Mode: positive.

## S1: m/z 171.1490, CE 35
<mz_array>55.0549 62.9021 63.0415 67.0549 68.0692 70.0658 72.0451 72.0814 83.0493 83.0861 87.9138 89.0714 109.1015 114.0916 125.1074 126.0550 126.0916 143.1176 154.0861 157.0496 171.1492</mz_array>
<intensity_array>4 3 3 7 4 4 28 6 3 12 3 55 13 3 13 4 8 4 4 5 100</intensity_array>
C9H19N2O+; most likely C9H18N2O as [M+H]+. No structure assigned. Confidence 0.90. Retention time: 225 s.
Assigned peaks: m/z 55.0549 C4H7+; m/z 67.0549 C5H7+; m/z 70.0658 C4H8N+; m/z 72.0451 C3H6NO+ loss of C6H13N; m/z 72.0814 C4H10N+ loss of C5H9NO; m/z 83.0493 C5H7O+ loss of C4H12N2; m/z 83.0861 C6H11+ loss of C3H8N2O; m/z 89.0714 C3H9N2O+ loss of C6H10; m/z 109.1015 C8H13+ loss of CH6N2O; m/z 114.0916 C6H12NO+ loss of C3H7N; m/z 125.1074 C7H13N2+ loss of C2H6O; m/z 126.0916 C7H12NO+ loss of C2H7N; m/z 143.1176 C7H15N2O+ loss of C2H4; m/z 171.1492 C9H19N2O+ (precursor)
Structure candidates for C9H18N2O [M+H]+, most likely first: 0.34 3-Cyclohexyl-1,1-dimethylurea, CN(C)C(=O)NC1CCCCC1; 0.66 other

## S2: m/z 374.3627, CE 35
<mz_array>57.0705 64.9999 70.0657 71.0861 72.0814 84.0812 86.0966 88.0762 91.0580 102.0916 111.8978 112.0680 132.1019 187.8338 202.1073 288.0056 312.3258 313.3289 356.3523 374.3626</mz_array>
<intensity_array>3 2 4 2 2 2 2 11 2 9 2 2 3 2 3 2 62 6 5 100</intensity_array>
[M+H]+ of C22H47NO3; a weak lead is 2-[hexadecyl-[2-(2-hydroxyethoxy)ethyl]amino]ethanol, CCCCCCCCCCCCCCCCN(CCO)CCOCCO or something close to it. Confidence 0.60. Retention time: 226 s.
Assigned peaks: m/z 57.0705 C4H9+; m/z 70.0657 C4H8N+; m/z 88.0762 C4H10NO+; m/z 102.0916 C5H12NO+; m/z 132.1019 C6H14NO2+; m/z 312.3258 C20H42NO+ loss of C2H6O2; m/z 356.3523 C22H46NO2+ loss of H2O; m/z 374.3626 C22H48NO3+ (precursor)
Structure candidates for C22H47NO3 [M+H]+, most likely first: 0.60 2-[hexadecyl-[2-(2-hydroxyethoxy)ethyl]amino]ethanol, CCCCCCCCCCCCCCCCN(CCO)CCOCCO; 0.40 other

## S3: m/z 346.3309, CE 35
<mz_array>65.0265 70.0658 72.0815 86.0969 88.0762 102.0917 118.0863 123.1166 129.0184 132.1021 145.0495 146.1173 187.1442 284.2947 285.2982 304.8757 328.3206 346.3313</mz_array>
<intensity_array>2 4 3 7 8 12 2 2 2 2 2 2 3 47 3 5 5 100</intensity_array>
[M+H]+ of C20H43NO3; a weak lead is 2-[2-(2-hydroxyethoxy)ethyl-tetradecylamino]ethanol, CCCCCCCCCCCCCCN(CCO)CCOCCO or something close to it. Confidence 0.51. Retention time: 225 s.
Assigned peaks: m/z 70.0658 C4H8N+; m/z 72.0815 C4H10N+; m/z 86.0969 C5H12N+; m/z 88.0762 C4H10NO+; m/z 102.0917 C5H12NO+; m/z 118.0863 C5H12NO2+; m/z 123.1166 C9H15+; m/z 146.1173 C7H16NO2+; m/z 284.2947 C18H38NO+ loss of C2H6O2; m/z 328.3206 C20H42NO2+ loss of H2O; m/z 346.3313 C20H44NO3+ (precursor)
Structure candidates for C20H43NO3 [M+H]+, most likely first: 0.51 2-[2-(2-hydroxyethoxy)ethyl-tetradecylamino]ethanol, CCCCCCCCCCCCCCN(CCO)CCOCCO; 0.49 other

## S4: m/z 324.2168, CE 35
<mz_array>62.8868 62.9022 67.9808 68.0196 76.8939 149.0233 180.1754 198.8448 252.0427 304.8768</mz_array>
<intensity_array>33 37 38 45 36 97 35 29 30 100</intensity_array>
Composition C18H30NO4+; not identified further. This scan alone may not settle the call. Some main peaks are unassigned, so the spectrum may be mixed. Retention time: 224 s.

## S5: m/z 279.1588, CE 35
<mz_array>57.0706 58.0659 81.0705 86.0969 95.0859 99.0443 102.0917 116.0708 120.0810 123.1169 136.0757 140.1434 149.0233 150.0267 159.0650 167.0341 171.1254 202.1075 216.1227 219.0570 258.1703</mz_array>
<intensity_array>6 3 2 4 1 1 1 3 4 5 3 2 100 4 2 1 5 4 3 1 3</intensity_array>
C16H23O4+; most likely C16H22O4 as [M+H]+. No structure assigned. Likely class: Benzene and substituted derivatives. This scan alone may not settle the call. Confidence 0.79. Retention time: 224 s.
Assigned peaks: m/z 57.0706 C4H9+; m/z 123.1169 C9H15+; m/z 149.0233 C8H5O3+
Structure candidates for C16H22O4 [M+H]+, most likely first: 0.30 Dibutyl phthalate, CCCCOC(=O)c1ccccc1C(=O)OCCCC; 0.08 Diisobutyl phthalate, CC(C)COC(=O)c1ccccc1C(=O)OCC(C)C; 0.03 MEHP, CCCCC(CC)COC(=O)c1ccccc1C(=O)O; 0.59 other

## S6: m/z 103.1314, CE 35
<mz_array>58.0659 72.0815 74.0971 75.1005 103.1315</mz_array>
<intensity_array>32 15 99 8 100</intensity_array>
[M+H]+ of C6H15N; best candidate, uncertain: Triethylamine, CCN(CC)CC. Likely class: Organonitrogen compounds. What was isolated is the M+1 isotope of that ion. Confidence 0.70. Retention time: 229 s.

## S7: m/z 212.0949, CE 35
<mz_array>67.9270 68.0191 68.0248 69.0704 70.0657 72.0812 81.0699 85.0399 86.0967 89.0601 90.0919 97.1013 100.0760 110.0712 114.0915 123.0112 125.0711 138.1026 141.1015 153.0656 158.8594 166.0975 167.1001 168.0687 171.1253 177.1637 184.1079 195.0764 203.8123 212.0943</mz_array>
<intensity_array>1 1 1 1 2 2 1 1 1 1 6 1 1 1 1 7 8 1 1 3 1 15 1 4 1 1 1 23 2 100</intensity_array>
Tentative composition C7H18NO4S+. Retention time: 229 s.

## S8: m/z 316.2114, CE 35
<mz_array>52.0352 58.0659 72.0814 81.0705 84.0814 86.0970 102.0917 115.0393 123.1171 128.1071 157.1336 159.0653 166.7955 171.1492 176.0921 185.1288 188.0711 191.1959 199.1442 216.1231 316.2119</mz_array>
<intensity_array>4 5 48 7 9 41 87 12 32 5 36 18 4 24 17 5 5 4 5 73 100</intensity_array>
[M+H]+ of C16H29NO5; best candidate, uncertain: COC(=O)CCC(=O)OCCN1C(C)(C)CC(O)CC1(C)C. This scan alone may not settle the call. Confidence 0.60. Retention time: 229 s.
Assigned peaks: m/z 58.0659 C3H8N+; m/z 72.0814 C4H10N+; m/z 81.0705 C6H9+; m/z 84.0814 C5H10N+; m/z 86.0970 C5H12N+; m/z 102.0917 C5H12NO+; m/z 115.0393 C5H7O3+; m/z 123.1171 C9H15+; m/z 128.1071 C7H14NO+; m/z 159.0653 C7H11O4+; m/z 176.0921 C7H14NO4+; m/z 216.1231 C10H18NO4+; m/z 316.2119 C16H30NO5+ (precursor)
Structure candidates for C16H29NO5 [M+H]+, most likely first: 0.60 COC(=O)CCC(=O)OCCN1C(C)(C)CC(O)CC1(C)C; 0.40 other

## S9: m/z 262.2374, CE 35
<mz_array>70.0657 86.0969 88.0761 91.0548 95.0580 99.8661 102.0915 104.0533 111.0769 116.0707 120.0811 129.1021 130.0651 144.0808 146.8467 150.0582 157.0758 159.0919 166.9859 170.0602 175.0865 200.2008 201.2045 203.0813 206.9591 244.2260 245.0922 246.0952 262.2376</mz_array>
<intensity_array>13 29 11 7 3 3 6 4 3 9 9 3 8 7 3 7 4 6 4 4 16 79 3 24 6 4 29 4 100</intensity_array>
[M+H]+ of C14H31NO3, probably 2-[2-(2-hydroxyethoxy)ethyl-octylamino]ethanol, CCCCCCCCN(CCO)CCOCCO. Likely class: Organonitrogen compounds. Confidence 0.74. Retention time: 226 s.
Assigned peaks: m/z 70.0657 C4H8N+; m/z 86.0969 C5H12N+; m/z 88.0761 C4H10NO+; m/z 91.0548 C7H7+; m/z 102.0915 C5H12NO+; m/z 116.0707 C5H10NO2+; m/z 200.2008 C12H26NO+ from *CCN(CCO)CCCCCCCC; m/z 262.2376 C14H32NO3+ (precursor)
Structure candidates for C14H31NO3 [M+H]+, most likely first: 0.74 2-[2-(2-hydroxyethoxy)ethyl-octylamino]ethanol, CCCCCCCCN(CCO)CCOCCO; 0.26 other

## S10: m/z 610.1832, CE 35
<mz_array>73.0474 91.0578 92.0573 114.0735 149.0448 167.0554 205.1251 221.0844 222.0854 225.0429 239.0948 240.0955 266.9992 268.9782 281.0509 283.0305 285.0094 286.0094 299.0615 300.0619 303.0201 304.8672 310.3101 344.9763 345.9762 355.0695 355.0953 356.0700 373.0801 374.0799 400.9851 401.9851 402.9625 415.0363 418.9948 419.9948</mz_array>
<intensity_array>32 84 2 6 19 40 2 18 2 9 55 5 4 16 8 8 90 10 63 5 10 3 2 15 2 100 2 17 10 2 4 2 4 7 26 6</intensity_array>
Reads as siloxane background ion. Confidence 0.95. Retention time: 225 s.

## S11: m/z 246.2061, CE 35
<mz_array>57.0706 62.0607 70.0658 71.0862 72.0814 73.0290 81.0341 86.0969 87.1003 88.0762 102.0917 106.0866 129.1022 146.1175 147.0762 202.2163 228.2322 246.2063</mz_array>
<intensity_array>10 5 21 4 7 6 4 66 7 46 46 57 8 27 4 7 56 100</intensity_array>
Tentative composition C13H28NO3+. Confidence 0.78. The spectrum may be mixed. Retention time: 229 s.
Assigned peaks: m/z 57.0706 C4H9+; m/z 62.0607 C2H8NO+; m/z 70.0658 C4H8N+; m/z 71.0862 C5H11+; m/z 72.0814 C4H10N+; m/z 73.0290 C3H5O2+; m/z 81.0341 C5H5O+; m/z 86.0969 C5H12N+; m/z 88.0762 C4H10NO+; m/z 102.0917 C5H12NO+; m/z 106.0866 C4H12NO2+; m/z 146.1175 C7H16NO2+; m/z 202.2163 C12H28NO+ loss of CO2; m/z 246.2063 C13H28NO3+ (precursor)

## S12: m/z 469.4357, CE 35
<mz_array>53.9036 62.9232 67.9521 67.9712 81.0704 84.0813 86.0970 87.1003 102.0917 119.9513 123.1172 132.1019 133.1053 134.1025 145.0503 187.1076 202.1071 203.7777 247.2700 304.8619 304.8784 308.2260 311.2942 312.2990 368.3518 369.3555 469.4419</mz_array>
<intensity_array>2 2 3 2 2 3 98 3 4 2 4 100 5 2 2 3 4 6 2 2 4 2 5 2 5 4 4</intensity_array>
Tentative composition C28H57N2O3+. Likely class: Carboxylic acids and derivatives. Confidence 0.87. Retention time: 225 s.
Assigned peaks: m/z 86.0970 C5H12N+; m/z 132.1019 C6H14NO2+; m/z 311.2942 C20H39O2+; m/z 368.3518 C23H46NO2+; m/z 469.4419 C28H57N2O3+ (precursor)

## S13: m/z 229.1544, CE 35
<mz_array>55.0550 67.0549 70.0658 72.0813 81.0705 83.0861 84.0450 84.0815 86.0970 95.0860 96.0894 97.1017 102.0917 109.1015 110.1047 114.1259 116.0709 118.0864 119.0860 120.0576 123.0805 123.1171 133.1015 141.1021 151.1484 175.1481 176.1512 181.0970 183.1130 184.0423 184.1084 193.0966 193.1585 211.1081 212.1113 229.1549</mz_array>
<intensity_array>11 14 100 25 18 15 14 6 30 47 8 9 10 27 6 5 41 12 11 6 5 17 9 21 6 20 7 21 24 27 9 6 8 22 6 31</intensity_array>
Tentative composition C11H21N2O3+. Likely class: Carboxylic acids and derivatives. Confidence 0.83. Retention time: 224 s.
Assigned peaks: m/z 55.0550 C4H7+; m/z 67.0549 C5H7+; m/z 70.0658 C4H8N+; m/z 72.0813 C4H10N+; m/z 81.0705 C6H9+; m/z 83.0861 C6H11+; m/z 84.0450 C4H6NO+; m/z 84.0815 C5H10N+; m/z 86.0970 C5H12N+; m/z 95.0860 C7H11+; m/z 97.1017 C7H13+; m/z 102.0917 C5H12NO+; m/z 109.1015 C8H13+; m/z 116.0709 C5H10NO2+; m/z 118.0864 C5H12NO2+; m/z 119.0860 C9H11+; m/z 123.0805 C8H11O+; m/z 123.1171 C9H15+; m/z 133.1015 C10H13+ loss of CH8N2O3; m/z 141.1021 C7H13N2O+ loss of C4H8O2; m/z 181.0970 C9H13N2O2+ loss of C2H8O; m/z 183.1130 C9H15N2O2+ loss of C2H6O; m/z 229.1549 C11H21N2O3+ (precursor)

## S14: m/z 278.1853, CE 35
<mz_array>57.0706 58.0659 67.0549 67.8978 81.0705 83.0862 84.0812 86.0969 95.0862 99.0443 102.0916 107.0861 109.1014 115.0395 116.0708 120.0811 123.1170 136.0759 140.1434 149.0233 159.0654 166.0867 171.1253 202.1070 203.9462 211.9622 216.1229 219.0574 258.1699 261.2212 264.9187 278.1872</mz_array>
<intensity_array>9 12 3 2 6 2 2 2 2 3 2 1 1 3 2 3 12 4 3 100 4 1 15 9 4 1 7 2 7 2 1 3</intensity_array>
By mass alone: 123.1170 C9H15+, 81.0705 C6H9+, 58.0659 C3H8N+, 57.0706 C4H9+. Retention time: 228 s.

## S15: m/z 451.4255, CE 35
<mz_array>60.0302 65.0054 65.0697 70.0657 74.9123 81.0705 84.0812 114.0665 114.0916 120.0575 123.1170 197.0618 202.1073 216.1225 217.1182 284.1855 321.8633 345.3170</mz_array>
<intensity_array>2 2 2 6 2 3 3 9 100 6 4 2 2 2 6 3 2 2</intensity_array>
Tentative composition C28H55N2O2+. Another ion of the same compound would help confirm this. Confidence 0.84. Retention time: 224 s.
Assigned peaks: m/z 70.0657 C4H8N+; m/z 114.0916 C6H12NO+; m/z 123.1170 C9H15+

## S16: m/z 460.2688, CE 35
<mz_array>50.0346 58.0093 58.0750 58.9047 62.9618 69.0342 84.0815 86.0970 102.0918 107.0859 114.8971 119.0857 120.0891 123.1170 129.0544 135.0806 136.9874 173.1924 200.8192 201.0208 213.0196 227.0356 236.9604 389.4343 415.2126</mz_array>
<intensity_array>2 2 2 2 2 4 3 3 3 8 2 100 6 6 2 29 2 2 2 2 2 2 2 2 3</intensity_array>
Candidate ion formulas, none certain: C26H38NO6+ (72% of fragment height). If C26H38NO6+: assigned ions: 135.0806 C9H11O+, 123.1170 C9H15+, 119.0857 C9H11+, 107.0859 C8H11+, 69.0342 C4H5O+. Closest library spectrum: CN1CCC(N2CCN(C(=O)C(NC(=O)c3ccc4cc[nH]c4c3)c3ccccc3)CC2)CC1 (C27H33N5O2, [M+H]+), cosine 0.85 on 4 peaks; too weak to name it. Retention time: 230 s.

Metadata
Organism or sample type: Bacteroides fragilis
MS platform: Thermo Q-Exactive HF
Study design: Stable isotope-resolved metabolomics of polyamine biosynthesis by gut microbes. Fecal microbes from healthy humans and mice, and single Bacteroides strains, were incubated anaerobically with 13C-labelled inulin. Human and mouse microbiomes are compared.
Method: HILIC-HRMS
Time: 24 h
Material: microbial cells
Treatment: 13C-labelled inulin tracer
Strain: ATCC 25285
Dataset: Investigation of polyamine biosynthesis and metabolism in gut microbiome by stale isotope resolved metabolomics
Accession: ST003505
